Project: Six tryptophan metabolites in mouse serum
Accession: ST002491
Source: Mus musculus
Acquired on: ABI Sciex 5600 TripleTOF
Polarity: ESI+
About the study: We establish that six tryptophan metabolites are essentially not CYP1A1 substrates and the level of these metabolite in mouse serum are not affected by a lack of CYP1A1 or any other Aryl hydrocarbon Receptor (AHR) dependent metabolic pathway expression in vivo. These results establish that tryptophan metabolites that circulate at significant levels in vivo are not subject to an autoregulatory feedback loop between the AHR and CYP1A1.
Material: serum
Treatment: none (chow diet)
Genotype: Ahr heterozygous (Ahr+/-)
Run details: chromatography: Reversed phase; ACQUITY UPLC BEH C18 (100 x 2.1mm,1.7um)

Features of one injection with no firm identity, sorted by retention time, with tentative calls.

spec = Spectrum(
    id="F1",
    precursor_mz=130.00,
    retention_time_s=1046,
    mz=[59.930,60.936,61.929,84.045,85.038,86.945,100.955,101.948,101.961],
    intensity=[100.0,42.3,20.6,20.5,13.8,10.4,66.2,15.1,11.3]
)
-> Likely inorganic or metal-containing ion. Estimated probability 0.80.

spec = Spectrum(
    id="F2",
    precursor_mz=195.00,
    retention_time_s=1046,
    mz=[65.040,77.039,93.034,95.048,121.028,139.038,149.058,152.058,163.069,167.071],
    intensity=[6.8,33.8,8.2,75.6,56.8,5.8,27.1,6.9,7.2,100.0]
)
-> No confident match or formula.

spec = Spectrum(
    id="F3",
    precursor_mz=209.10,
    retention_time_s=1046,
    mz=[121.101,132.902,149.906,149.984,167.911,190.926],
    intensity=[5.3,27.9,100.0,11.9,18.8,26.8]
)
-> Likely inorganic or metal-containing ion. This scan alone may not settle the call. Estimated probability 0.78.

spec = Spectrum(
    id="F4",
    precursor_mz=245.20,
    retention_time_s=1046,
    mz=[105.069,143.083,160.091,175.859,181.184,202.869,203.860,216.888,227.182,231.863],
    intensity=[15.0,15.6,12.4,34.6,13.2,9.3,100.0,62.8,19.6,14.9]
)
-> Likely inorganic or metal-containing ion. Estimated probability 0.80.

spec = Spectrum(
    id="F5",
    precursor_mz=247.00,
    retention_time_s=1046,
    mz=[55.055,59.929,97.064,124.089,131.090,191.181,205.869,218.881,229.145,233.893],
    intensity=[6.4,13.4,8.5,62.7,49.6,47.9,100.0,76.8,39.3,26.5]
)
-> Likely inorganic or metal-containing ion. This scan alone may not settle the call. Estimated probability 0.78.

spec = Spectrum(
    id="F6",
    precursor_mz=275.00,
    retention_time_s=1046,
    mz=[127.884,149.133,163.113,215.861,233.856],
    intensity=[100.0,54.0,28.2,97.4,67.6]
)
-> Likely inorganic or metal-containing ion. This scan alone may not settle the call. Estimated probability 0.78.

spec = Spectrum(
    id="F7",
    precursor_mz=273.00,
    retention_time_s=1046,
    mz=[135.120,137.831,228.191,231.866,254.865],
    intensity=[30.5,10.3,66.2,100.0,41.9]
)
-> Likely inorganic or metal-containing ion. This scan alone may not settle the call. Estimated probability 0.78.

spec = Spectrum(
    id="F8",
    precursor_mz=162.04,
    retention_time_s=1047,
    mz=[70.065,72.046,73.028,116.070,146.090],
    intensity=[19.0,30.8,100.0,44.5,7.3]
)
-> Low-mass fragments fit 73.028 C3H5O2+.

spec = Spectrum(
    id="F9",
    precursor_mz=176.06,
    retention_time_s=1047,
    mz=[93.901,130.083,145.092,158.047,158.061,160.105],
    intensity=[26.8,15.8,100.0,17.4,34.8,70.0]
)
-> Likely inorganic or metal-containing ion. This scan alone may not settle the call. Estimated probability 0.78.

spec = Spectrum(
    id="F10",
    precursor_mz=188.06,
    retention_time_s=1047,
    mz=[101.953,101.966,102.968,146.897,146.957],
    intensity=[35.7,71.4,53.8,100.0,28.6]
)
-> Likely inorganic or metal-containing ion. This scan alone may not settle the call. Estimated probability 0.78.

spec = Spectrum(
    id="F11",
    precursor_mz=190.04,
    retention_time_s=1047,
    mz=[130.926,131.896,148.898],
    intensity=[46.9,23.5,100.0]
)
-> Likely inorganic or metal-containing ion. This scan alone may not settle the call. Estimated probability 0.78.

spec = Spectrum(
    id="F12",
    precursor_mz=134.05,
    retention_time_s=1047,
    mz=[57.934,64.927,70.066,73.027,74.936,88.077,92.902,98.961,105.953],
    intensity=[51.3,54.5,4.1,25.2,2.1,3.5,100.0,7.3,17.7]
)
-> Likely inorganic or metal-containing ion. Estimated probability 0.80.

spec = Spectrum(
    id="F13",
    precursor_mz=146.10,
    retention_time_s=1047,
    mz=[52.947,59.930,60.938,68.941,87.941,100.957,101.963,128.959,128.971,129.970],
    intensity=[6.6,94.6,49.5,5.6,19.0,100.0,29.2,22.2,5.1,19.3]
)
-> Likely inorganic or metal-containing ion. Estimated probability 0.80.

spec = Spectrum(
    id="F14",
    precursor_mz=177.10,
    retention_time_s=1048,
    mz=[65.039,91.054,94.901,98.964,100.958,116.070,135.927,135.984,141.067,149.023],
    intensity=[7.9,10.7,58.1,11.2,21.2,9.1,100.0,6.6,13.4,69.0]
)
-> Low-mass fragments fit 116.070 C5H10NO2+, 91.054 C7H7+, 65.039 C5H5+.

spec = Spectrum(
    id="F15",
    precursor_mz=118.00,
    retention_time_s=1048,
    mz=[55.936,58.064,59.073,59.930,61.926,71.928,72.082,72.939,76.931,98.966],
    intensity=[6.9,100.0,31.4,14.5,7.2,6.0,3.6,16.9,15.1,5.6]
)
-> Likely inorganic or metal-containing ion. This scan alone may not settle the call. Estimated probability 0.78.

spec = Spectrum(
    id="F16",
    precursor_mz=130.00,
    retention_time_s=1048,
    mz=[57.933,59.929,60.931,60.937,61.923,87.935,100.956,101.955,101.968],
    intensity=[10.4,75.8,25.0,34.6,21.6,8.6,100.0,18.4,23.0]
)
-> Likely inorganic or metal-containing ion. Estimated probability 0.80.

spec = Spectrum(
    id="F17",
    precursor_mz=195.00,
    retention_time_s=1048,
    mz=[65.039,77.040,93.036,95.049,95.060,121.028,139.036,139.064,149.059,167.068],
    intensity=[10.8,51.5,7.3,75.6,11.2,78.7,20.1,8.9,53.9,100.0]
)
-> Not annotated.

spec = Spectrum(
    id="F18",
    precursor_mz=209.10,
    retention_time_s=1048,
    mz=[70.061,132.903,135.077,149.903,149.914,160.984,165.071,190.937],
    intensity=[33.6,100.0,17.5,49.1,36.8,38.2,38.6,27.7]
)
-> Likely inorganic or metal-containing ion. This scan alone may not settle the call. Estimated probability 0.78.

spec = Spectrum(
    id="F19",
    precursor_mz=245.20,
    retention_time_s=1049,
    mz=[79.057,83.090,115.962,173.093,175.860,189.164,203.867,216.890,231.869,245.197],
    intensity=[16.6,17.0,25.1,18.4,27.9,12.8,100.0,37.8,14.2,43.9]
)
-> Likely inorganic or metal-containing ion. Estimated probability 0.80.

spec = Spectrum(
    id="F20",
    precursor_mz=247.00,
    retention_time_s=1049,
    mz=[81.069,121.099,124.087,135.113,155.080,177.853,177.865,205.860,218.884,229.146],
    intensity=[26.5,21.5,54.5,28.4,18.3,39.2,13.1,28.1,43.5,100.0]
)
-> Likely inorganic or metal-containing ion. This scan alone may not settle the call. Estimated probability 0.78.

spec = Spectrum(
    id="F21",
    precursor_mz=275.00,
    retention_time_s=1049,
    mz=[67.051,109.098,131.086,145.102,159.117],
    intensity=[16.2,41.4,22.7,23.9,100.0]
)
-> Likely inorganic or metal-containing ion. This scan alone may not settle the call. Estimated probability 0.78.

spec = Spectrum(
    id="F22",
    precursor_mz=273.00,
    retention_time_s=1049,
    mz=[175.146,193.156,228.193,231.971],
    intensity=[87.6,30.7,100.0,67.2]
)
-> Likely inorganic or metal-containing ion. This scan alone may not settle the call. Estimated probability 0.78.

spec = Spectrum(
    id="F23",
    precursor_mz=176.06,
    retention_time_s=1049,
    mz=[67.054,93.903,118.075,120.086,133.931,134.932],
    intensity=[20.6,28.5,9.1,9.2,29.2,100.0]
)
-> Likely inorganic or metal-containing ion. This scan alone may not settle the call. Estimated probability 0.78.

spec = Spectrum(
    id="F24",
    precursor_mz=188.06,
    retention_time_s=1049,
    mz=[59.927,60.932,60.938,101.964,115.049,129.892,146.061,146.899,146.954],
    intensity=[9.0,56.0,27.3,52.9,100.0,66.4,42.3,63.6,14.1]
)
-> Likely inorganic or metal-containing ion. This scan alone may not settle the call. Estimated probability 0.78.

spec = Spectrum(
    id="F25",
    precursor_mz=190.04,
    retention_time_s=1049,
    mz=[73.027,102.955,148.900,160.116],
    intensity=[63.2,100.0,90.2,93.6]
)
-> Likely inorganic or metal-containing ion. This scan alone may not settle the call. Estimated probability 0.78.

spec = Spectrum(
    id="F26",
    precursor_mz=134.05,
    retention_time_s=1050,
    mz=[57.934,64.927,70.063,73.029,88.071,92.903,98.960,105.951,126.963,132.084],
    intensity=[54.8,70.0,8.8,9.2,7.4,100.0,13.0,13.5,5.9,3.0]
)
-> Likely inorganic or metal-containing ion. Estimated probability 0.80.

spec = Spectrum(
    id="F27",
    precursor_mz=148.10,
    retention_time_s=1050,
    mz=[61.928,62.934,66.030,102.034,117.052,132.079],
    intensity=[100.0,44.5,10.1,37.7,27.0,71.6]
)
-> Likely inorganic or metal-containing ion. This scan alone may not settle the call. Estimated probability 0.78.

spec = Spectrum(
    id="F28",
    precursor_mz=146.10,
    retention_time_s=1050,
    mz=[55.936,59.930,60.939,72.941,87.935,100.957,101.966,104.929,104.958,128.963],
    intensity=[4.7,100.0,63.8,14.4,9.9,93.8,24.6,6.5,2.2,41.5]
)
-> Likely inorganic or metal-containing ion. Estimated probability 0.80.

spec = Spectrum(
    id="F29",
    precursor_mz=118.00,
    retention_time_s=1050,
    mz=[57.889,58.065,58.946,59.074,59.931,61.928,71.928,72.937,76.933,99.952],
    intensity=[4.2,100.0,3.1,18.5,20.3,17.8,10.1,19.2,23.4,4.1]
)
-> Likely inorganic or metal-containing ion. This scan alone may not settle the call. Estimated probability 0.78.

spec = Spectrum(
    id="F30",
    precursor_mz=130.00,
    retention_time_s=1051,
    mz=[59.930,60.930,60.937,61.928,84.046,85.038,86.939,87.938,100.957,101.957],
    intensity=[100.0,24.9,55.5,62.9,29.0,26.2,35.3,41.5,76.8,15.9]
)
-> Likely inorganic or metal-containing ion. Estimated probability 0.80.
